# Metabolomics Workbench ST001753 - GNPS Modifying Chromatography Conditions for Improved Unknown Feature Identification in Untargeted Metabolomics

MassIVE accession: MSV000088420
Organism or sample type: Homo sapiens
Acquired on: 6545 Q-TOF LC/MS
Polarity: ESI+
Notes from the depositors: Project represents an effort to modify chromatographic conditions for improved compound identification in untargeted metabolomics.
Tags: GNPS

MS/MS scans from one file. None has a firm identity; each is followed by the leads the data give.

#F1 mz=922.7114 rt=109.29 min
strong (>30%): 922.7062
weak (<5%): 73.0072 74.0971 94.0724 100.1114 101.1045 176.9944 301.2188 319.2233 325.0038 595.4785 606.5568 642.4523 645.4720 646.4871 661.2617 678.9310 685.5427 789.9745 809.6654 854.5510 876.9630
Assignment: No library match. No confident formula. Fragments with one fitting formula: 100.1114 C6H14N+, 74.0971 C4H12N+.

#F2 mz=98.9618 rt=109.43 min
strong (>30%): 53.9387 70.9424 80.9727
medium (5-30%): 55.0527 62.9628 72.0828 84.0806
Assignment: Likely inorganic or metal-containing ion.

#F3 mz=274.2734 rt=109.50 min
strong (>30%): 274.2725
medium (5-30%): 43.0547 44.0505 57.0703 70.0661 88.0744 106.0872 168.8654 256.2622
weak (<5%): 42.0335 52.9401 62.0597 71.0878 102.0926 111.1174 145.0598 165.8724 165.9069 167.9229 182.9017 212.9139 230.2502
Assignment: Tentatively Lauryldiethanolamine, CCCCCCCCCCCCN(CCO)CCO or a related isomer (C16H35NO2, [M+H]+).
Ranked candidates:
- Lauryldiethanolamine, CCCCCCCCCCCCN(CCO)CCO as [M+H]+ (56%)
- Palmitic acid, CCCCCCCCCCCCCCCC(=O)O as [M+NH4]+ (4%)
- not listed (40%)

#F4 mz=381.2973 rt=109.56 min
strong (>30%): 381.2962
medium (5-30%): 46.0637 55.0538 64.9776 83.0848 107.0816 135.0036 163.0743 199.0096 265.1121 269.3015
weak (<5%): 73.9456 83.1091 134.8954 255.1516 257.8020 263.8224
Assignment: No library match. No confident formula. Fragments with one fitting formula: 83.0848 C6H11+, 55.0538 C4H7+.

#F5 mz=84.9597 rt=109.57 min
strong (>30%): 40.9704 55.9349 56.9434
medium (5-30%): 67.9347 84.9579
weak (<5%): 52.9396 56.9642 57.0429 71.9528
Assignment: Likely inorganic or metal-containing ion.

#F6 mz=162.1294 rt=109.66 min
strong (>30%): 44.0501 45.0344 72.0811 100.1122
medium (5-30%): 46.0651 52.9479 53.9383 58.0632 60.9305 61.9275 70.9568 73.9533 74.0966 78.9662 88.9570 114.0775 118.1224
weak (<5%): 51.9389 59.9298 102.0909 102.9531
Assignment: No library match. No confident formula. Fragments with one fitting formula: 100.1122 C6H14N+, 74.0966 C4H12N+, 46.0651 C2H8N+, 44.0501 C2H6N+.

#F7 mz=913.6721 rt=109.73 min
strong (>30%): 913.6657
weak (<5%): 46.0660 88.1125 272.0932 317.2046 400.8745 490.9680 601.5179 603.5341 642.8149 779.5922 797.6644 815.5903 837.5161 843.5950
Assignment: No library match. No confident formula. Fragments with one fitting formula: 88.1125 C5H14N+, 46.0660 C2H8N+.

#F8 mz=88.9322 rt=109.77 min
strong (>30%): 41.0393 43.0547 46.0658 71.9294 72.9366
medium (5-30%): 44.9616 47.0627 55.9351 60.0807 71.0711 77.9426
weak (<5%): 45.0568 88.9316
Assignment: Likely iron adduct ion: FeHO2+.

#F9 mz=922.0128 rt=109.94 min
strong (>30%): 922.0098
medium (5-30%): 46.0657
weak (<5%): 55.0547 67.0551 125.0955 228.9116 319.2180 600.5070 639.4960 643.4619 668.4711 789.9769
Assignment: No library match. No confident formula. Fragments with one fitting formula: 67.0551 C5H7+, 55.0547 C4H7+, 46.0657 C2H8N+.

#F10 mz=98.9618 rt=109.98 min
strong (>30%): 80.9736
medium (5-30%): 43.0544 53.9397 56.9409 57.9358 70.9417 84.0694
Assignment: Likely inorganic or metal-containing ion.

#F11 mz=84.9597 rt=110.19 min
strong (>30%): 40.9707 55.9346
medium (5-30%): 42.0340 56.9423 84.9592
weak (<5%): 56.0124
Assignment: Likely inorganic or metal-containing ion.

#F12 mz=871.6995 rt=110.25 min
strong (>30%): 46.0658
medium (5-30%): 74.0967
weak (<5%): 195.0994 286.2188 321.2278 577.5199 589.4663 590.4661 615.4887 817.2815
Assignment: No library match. No confident formula. Fragments with one fitting formula: 74.0967 C4H12N+, 46.0658 C2H8N+.

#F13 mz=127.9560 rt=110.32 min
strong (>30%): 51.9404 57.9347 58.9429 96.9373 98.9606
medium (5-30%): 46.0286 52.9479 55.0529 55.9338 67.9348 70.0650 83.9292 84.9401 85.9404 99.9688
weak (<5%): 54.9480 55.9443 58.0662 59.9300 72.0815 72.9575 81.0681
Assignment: Likely inorganic or metal-containing ion.

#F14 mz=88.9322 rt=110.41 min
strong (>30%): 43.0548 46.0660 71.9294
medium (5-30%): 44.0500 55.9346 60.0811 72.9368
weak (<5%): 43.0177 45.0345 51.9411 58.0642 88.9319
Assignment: Likely iron adduct ion: FeHO2+.

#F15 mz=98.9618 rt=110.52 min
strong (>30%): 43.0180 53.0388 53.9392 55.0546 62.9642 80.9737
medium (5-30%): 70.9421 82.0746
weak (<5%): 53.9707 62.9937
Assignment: Likely inorganic or metal-containing ion.

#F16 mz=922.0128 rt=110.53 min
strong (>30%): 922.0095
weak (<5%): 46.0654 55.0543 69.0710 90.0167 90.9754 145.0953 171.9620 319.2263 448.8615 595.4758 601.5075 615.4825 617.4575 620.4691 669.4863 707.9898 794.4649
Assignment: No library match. No confident formula. Fragments with one fitting formula: 69.0710 C5H9+, 55.0543 C4H7+, 46.0654 C2H8N+.

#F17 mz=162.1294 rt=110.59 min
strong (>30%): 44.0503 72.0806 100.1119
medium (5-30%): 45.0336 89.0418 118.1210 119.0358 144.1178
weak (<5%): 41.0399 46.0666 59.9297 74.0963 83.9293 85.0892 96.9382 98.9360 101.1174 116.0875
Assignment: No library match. No confident formula. Fragments with one fitting formula: 100.1119 C6H14N+, 72.0806 C4H10N+, 44.0503 C2H6N+.

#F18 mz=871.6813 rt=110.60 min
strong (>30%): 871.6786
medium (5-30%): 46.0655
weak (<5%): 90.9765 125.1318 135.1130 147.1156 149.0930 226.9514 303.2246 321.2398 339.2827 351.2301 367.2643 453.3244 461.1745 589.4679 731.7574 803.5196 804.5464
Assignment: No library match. No confident formula. Fragments with one fitting formula: 125.1318 C9H17+, 46.0655 C2H8N+.

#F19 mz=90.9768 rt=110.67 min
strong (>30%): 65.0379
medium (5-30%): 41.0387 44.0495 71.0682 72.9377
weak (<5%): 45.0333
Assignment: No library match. No confident formula.

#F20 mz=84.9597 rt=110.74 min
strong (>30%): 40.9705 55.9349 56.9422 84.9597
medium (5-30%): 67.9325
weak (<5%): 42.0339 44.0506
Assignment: Likely inorganic or metal-containing ion.

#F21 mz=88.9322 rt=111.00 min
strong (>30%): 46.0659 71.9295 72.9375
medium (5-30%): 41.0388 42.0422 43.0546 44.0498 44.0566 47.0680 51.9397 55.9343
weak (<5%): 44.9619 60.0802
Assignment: Likely iron adduct ion: FeHO2+.

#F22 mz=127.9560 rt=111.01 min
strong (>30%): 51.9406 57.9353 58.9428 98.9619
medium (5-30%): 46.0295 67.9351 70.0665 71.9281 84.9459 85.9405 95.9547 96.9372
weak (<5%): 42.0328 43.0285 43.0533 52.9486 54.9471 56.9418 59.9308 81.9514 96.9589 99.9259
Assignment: Likely inorganic or metal-containing ion.
